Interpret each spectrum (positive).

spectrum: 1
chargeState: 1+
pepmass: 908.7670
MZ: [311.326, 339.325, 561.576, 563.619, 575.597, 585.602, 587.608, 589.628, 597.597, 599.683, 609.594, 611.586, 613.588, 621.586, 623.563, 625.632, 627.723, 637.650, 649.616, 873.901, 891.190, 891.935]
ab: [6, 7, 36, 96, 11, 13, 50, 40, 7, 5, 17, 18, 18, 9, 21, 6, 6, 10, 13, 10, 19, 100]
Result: Best ion formula, uncertain: C58H102NO6+. It comes off at 27.3 min.

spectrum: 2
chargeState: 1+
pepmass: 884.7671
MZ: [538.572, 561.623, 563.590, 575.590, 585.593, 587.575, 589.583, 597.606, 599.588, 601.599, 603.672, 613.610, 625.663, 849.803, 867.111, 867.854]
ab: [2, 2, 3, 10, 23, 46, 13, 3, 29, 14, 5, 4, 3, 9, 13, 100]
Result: Best ion formula, uncertain: C56H102NO6+. It comes off at 27.3 min.

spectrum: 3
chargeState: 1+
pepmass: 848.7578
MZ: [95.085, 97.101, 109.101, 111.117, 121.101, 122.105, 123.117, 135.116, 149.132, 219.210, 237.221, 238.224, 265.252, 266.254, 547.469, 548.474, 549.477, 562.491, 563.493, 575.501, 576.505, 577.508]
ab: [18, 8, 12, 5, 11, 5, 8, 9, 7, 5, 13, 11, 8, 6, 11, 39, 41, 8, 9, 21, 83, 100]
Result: Best ion formula, uncertain: C53H100NO6+. The selected precursor is its M+2 isotope peak. It comes off at 27.3 min.

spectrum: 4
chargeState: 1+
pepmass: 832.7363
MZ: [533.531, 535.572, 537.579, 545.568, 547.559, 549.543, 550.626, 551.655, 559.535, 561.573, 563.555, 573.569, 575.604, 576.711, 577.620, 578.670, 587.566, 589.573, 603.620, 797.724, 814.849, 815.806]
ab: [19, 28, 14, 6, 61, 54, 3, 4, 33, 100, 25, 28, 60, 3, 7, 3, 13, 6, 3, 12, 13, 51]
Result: Best ion formula, uncertain: C52H98NO6+. It comes off at 27.3 min.

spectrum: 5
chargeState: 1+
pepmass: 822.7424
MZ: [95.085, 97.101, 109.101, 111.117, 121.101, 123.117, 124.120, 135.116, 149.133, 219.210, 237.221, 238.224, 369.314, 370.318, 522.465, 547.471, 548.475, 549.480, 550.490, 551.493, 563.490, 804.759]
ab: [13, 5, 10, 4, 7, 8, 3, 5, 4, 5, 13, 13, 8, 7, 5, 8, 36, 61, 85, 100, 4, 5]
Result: Low-mass fragments fit 135.116 C10H15+, 123.117 C9H15+, 121.101 C9H13+, 109.101 C8H13+, 95.085 C7H11+. Formula: undetermined. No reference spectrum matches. It comes off at 27.4 min.

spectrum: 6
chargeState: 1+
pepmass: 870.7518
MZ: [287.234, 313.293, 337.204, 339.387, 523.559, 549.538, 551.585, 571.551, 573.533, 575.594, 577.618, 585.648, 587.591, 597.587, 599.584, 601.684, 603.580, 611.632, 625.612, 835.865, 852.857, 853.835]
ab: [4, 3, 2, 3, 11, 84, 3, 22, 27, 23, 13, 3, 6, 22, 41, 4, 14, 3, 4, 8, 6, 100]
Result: Best ion formula, uncertain: C55H100NO6+. It comes off at 27.4 min.

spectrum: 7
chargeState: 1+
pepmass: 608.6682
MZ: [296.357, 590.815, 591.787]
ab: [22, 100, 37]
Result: Best ion formula, uncertain: C41H86NO+. This scan alone may not settle the call. It comes off at 27.4 min.

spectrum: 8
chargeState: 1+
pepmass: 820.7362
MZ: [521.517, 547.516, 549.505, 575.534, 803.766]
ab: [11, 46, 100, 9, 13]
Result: Best ion formula, uncertain: C51H98NO6+. It comes off at 27.4 min.

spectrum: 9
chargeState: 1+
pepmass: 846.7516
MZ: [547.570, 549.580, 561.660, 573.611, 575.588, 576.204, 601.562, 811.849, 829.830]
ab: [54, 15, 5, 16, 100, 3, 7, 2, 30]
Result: The ion is C53H100NO6+. This scan alone may not settle the call. It comes off at 27.5 min.

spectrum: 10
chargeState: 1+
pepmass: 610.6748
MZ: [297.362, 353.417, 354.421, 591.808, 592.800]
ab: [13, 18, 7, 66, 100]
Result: Likely inorganic or metal-containing ion. It comes off at 27.5 min.

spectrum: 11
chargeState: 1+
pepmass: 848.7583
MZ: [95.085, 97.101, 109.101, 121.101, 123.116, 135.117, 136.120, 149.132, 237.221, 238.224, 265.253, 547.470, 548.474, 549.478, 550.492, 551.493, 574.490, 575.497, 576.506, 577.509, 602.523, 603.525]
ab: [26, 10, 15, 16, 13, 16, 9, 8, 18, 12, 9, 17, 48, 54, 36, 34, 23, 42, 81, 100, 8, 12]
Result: Best ion formula, uncertain: C53H100NO6+. The selected precursor is its M+2 isotope peak. It comes off at 27.5 min.

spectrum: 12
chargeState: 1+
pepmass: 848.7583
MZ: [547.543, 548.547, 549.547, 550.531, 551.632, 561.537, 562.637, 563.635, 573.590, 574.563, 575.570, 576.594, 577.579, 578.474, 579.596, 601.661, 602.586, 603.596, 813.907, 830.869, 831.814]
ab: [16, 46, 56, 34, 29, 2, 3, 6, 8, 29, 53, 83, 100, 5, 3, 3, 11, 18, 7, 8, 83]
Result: Best ion formula, uncertain: C53H100NO6+. The selected precursor is its M+2 isotope peak. It comes off at 27.5 min.

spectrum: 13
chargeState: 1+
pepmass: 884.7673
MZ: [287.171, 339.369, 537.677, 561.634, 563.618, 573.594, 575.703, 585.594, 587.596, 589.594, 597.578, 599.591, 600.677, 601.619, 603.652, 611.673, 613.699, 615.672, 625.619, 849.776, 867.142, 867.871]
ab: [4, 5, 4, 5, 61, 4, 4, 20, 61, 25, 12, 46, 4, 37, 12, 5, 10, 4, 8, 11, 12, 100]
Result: The ion is C56H102NO6+. It comes off at 27.5 min.

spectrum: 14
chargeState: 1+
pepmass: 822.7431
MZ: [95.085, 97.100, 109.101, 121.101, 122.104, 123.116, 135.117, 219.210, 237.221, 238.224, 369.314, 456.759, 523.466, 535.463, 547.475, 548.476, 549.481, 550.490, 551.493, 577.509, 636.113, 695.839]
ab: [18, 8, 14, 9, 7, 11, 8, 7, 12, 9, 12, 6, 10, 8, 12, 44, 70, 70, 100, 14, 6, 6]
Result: Best ion formula, uncertain: C51H98NO6+. The selected precursor is its M+2 isotope peak. It comes off at 27.5 min.

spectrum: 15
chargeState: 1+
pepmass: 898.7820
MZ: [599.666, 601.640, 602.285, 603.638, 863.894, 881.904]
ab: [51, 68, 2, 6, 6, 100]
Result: The ion is C57H104NO6+. This scan alone may not settle the call. It comes off at 27.6 min.

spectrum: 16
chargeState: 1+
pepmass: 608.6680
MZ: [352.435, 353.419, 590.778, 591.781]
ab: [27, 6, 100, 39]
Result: Best ion formula, uncertain: C41H86NO+. This scan alone may not settle the call. It comes off at 27.6 min.

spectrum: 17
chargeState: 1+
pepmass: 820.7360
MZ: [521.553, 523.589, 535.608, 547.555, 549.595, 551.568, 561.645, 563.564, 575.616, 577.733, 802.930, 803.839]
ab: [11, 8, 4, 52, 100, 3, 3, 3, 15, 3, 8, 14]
ion: [null, null, null, null, "C38H77O+", null, null, null, null, null, null, null]
Result: Best ion formula, uncertain: C51H98NO6+. It comes off at 27.6 min.

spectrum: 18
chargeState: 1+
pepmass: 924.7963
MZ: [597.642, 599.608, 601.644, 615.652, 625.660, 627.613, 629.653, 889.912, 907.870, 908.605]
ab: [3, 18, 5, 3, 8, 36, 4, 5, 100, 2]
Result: Best ion formula, uncertain: C59H106NO6+. This scan alone may not settle the call. Much of the strong signal is not assigned to this ion. It comes off at 27.6 min.

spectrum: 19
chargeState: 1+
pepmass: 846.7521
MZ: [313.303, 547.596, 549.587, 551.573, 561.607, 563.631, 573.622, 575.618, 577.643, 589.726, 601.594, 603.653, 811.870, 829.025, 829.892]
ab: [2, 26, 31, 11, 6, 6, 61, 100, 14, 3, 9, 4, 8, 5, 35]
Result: Best ion formula, uncertain: C53H100NO6+. It comes off at 27.6 min.

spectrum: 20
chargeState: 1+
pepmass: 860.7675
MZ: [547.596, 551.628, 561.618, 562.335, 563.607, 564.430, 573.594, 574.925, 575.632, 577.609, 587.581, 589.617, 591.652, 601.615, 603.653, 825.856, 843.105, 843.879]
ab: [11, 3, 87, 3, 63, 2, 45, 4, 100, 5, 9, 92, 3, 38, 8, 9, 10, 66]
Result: Best ion formula, uncertain: C54H102NO6+. It comes off at 27.6 min.

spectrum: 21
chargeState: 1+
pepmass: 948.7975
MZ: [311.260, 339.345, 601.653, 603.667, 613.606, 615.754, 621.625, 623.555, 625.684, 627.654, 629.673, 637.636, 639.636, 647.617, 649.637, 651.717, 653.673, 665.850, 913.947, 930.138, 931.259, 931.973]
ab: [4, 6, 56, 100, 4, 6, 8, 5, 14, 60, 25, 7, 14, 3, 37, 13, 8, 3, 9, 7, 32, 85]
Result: Best ion formula, uncertain: C61H106NO6+. It comes off at 27.6 min.

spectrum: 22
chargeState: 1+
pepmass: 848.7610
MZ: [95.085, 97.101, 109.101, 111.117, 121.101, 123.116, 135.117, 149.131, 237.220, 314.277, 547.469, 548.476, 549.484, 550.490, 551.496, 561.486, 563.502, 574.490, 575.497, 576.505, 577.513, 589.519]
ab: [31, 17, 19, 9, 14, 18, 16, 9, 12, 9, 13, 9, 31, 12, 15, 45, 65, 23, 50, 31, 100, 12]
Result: Best ion formula, uncertain: C53H100NO6+. The selected precursor is its M+2 isotope peak. It comes off at 27.7 min.

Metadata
Source given for the study: soil microbial community
Instrument: LTQ Orbitrap Velos Pro
Study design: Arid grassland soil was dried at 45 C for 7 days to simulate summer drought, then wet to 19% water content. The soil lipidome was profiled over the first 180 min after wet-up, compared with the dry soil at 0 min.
Material: arid grassland soil
Time: 20 min after wet-up
Treatment: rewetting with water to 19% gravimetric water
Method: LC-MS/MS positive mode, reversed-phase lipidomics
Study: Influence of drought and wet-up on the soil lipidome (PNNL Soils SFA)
Tags: soil lipidomics, drought, wet-up
MassIVE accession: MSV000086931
